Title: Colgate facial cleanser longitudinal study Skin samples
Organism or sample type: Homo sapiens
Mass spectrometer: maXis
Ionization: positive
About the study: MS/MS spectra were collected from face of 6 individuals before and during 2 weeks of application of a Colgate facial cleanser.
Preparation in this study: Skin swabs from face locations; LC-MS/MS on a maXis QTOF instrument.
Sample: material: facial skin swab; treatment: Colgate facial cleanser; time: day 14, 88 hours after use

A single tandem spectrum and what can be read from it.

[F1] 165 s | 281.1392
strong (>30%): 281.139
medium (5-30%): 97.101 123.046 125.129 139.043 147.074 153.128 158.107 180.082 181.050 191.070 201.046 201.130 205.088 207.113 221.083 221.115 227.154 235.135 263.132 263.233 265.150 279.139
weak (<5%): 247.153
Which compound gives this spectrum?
Ion formula probably C15H21O5+. A better scan would help confirm this.
